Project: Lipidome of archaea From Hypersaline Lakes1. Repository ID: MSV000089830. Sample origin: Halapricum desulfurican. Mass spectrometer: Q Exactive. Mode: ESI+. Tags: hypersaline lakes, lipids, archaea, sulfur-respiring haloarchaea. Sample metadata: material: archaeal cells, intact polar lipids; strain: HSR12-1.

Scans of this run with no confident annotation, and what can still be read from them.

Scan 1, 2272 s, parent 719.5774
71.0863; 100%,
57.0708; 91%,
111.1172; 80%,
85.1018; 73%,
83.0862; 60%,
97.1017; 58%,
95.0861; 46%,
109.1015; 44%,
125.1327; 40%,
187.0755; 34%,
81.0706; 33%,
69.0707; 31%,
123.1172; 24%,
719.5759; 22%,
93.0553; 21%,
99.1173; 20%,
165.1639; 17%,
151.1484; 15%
Fragments: 111.1172 C8H15+, 97.1017 C7H13+, 85.1018 C6H13+, 83.0862 C6H11+, 71.0863 C5H11+, 57.0708 C4H9+. Ion formula probably C51H75O2+.

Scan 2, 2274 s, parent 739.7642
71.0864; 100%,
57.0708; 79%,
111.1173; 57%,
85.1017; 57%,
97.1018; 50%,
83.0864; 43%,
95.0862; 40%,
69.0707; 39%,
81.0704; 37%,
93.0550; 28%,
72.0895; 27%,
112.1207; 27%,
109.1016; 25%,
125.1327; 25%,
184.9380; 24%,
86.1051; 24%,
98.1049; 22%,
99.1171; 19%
Small ions: 111.1173 C8H15+, 97.1018 C7H13+, 95.0862 C7H11+, 93.0550 C3H9O3+, 85.1017 C6H13+, 83.0864 C6H11+, 81.0704 C6H9+, 69.0707 C5H9+.

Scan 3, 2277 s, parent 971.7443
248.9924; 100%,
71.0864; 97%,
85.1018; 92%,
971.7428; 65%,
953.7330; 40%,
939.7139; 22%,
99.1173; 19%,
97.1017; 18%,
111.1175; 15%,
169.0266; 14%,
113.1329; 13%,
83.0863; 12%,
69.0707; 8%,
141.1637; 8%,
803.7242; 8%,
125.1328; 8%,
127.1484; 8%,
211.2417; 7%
Small ions: 113.1329 C8H17+, 111.1175 C8H15+, 99.1173 C7H15+, 97.1017 C7H13+, 85.1018 C6H13+, 83.0863 C6H11+, 71.0864 C5H11+, 69.0707 C5H9+.
